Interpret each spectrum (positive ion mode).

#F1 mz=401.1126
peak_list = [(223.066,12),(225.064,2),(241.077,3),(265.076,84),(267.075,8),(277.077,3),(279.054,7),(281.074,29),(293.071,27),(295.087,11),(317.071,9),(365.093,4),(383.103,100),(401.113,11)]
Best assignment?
Mass differences fit H2O to 383.103. Ranked ion formulas (unconfirmed): C18H22N2NaO5S+ (98% of fragment height). It comes off at 99 s.

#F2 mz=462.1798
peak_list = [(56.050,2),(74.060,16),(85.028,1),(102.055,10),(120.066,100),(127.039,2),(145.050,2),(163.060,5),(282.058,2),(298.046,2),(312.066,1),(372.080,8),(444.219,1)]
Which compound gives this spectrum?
By mass alone: 120.066 C4H10NO3+, 102.055 C4H8NO2+, 74.060 C3H8NO+. Ranked ion formulas (unconfirmed): C20H32NO9S+ (80% of fragment height); C16H32NO14+ (80% of fragment height). It comes off at 99 s.

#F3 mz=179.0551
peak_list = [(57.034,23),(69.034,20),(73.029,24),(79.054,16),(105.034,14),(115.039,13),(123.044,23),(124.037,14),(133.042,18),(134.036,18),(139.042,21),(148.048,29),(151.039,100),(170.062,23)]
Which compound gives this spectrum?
Mass differences fit CH2O2 + H2O to 115.039. By mass alone: 115.039 C5H7O3+, 73.029 C3H5O2+, 69.034 C4H5O+, 57.034 C3H5O+. It comes off at 101 s.

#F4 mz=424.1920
peak_list = [(70.065,8,"C4H8N+"),(114.066,9,"C4H8N3O+"),(115.087,100,"C5H11N2O+"),(184.045,51,"C4H10NO7+"),(189.024,12,"C3H9O9+"),(202.056,28,"C4H12NO8+"),(216.071,13,"C5H14NO8+"),(231.035,18,"C5H11O10+"),(244.066,22,"C6H14NO9+"),(274.092,33,"C11H16NO7+"),(286.077,6,"C8H16NO10+"),(292.103,11,"C11H18NO8+"),(314.071,25),(332.082,21)]
What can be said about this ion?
Ion formula probably C16H30N3O10+. Confidence 0.70. It comes off at 105 s.

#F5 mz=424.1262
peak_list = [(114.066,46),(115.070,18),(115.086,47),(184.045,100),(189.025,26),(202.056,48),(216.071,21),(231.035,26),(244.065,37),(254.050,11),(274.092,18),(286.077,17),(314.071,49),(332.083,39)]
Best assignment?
By mass alone: 115.086 C5H11N2O+, 114.066 C4H8N3O+. It comes off at 108 s.

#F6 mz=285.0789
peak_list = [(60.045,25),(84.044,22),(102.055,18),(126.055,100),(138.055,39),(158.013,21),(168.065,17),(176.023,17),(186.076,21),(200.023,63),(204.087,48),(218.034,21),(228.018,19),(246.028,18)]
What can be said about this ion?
By mass alone: 102.055 C4H8NO2+, 84.044 C4H6NO+, 60.045 C2H6NO+. It comes off at 109 s.

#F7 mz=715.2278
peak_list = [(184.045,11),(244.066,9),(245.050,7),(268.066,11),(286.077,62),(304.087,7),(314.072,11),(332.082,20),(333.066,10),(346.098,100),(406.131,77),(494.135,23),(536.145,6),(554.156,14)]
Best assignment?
Ranked ion formulas (unconfirmed): C41H35N2O10+ (97% of fragment height). It comes off at 109 s.

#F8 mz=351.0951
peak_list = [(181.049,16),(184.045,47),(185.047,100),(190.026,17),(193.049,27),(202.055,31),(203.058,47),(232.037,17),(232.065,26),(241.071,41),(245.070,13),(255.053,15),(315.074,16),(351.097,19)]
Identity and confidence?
Mass differences fit 2 H2O to 315.074. Ranked ion formulas (unconfirmed): C12H20N2O8P+ (82% of fragment height). Top candidate: [M+H]+ of C12H19N2O8P. Assuming C12H20N2O8P+: fragment formulas: 315.074 C12H16N2O6P+, 255.053 C10H12N2O4P+, 245.070 C9H14N2O4P+, 232.037 C8H11NO5P+, 203.058 C7H12N2O3P+, 193.049 C10H9O4+, 190.026 C6H9NO4P+, 181.049 C9H9O4+. It comes off at 110 s.

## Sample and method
Sample origin: Homo sapiens
Preparation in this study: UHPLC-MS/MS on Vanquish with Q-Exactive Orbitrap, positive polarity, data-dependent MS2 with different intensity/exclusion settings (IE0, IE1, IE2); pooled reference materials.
Material: meconium
Method: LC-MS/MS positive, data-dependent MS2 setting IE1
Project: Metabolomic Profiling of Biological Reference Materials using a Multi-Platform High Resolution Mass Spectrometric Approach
Tags: Metabolomics, Biofluid
Accession: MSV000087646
